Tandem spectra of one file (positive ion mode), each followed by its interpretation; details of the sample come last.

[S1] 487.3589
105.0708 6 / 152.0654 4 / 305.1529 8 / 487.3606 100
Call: Tentative composition C25H52NaO7+. This ion alone may not settle the call. RT = 7.1 min

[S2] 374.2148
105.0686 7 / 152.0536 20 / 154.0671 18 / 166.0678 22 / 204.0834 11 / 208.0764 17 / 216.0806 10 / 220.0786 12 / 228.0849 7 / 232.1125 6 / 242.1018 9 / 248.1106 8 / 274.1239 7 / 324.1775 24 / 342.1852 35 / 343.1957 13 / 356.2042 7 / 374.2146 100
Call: Mass differences fit H2O to 356.2042. Fragments: 324.1775 C21H26NS+, 166.0678 C9H12NS+. Tentative composition C22H32NO2S+. RT = 7.3 min

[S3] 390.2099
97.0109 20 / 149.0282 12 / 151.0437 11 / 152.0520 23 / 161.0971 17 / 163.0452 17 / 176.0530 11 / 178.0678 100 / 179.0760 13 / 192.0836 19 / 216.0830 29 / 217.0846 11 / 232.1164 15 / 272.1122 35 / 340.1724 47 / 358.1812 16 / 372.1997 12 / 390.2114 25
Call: Mass differences fit H2O to 372.1997. Fragment formulas: 340.1724 C21H26NOS+, 216.0830 C13H14NS+, 192.0836 C11H14NS+, 178.0678 C10H12NS+, 152.0520 C8H10NS+, 97.0109 C5H5S+. Tentative composition C22H32NO3S+. Estimated probability 0.79. RT = 7.4 min

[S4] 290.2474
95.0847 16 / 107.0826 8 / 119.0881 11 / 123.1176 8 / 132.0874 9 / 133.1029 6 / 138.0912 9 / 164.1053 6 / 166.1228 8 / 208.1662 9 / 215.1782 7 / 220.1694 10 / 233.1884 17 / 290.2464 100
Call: Fragments: 233.1884 C16H25O+, 95.0847 C7H11+. Tentative composition C19H32NO+. Estimated probability 0.81. RT = 7.4 min

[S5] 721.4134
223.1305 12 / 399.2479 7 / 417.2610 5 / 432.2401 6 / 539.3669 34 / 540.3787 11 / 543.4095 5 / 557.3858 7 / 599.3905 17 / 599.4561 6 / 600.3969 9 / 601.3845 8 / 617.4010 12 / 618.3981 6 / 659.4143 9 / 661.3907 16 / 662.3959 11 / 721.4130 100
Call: Mass differences fit C2H4O2 to 661.3907. Fragments: 539.3669 C32H52NaO5+, 223.1305 C11H20NaO3+. Ion C37H62NaO12+, likely [M+Na]+ of C37H62O12; structure open. Estimated probability 0.74. RT = 7.8 min

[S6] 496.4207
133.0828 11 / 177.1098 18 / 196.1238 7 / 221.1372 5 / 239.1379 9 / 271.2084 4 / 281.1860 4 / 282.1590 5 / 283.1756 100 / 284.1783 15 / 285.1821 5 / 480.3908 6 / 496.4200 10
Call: Tentative composition C26H58NO7+. This ion alone may not settle the call. Estimated probability 0.58. RT = 7.8 min

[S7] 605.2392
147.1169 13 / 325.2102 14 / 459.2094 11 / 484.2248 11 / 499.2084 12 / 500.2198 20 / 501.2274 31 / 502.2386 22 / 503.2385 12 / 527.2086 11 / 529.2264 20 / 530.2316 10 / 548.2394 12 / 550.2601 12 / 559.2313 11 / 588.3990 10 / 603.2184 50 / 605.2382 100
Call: Mass differences fit CH2O2 to 559.2313. Tentative composition C35H33N4O6+. RT = 8.2 min

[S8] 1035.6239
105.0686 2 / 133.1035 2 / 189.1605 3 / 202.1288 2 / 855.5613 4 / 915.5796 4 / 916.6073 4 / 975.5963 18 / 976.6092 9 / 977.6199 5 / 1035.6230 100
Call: Mass differences fit C2H4O2 to 975.5963, C6H12O6 to 855.5613. RT = 8.4 min

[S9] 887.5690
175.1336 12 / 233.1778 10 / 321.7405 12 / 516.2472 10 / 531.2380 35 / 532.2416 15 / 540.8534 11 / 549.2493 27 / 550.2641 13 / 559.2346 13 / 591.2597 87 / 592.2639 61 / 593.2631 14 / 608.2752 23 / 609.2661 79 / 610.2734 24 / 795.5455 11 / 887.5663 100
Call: Fragment formulas: 608.2752 C36H38N3O6+, 591.2597 C35H35N4O5+, 559.2346 C34H31N4O4+, 549.2493 C33H33N4O4+, 531.2380 C33H31N4O3+, 175.1336 C9H19O3+. Ion C55H75N4O6+, likely [M+H]+ of C55H74N4O6; structure open. Likely class: Tetrapyrroles and derivatives. Estimated probability 0.75. RT = 11.4 min.
Ranked candidates for C55H74N4O6 [M+H]+: Bacteriochlorophyll B, CC=C1c2cc3[nH]c4c(c3C)C(=O)C(C(=O)OC)c4c3nc(cc4[nH]c(cc(n2)C1C)c(C(C)=O)c4C)C(C)C3CCC(=O)OCC=C(C)CCCC(C)CCCC(C)CCCC(C)C: 21% | none of these: 79%

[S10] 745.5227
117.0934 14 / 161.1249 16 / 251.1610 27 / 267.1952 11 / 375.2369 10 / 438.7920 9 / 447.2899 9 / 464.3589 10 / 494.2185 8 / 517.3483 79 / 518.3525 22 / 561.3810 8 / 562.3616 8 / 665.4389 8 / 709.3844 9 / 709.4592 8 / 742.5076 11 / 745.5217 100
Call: Ion C42H74NaO9+, likely [M+Na]+ of C42H74O9; structure open. Likely class: Glycerolipids. A better scan would help confirm this. Estimated probability 0.90. RT = 11.6 min

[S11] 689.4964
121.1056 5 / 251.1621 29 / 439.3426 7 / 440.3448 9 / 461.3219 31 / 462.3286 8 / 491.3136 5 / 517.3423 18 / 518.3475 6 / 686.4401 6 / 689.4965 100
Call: Peaks explained: 461.3219 C26H46NaO5+, 439.3426 C26H47O5+, 251.1621 C13H24NaO3+. Ion C39H70NaO8+, likely [M+Na]+ of C39H70O8; structure open. Estimated probability 0.84. RT = 12.0 min

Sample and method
Organism or sample type: Cyanobacteria
Instrument: maXis
Study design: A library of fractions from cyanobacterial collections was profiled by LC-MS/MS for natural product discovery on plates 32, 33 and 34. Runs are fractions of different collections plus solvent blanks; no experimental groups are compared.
Title: Cyanobacteria Plate 32 33 34
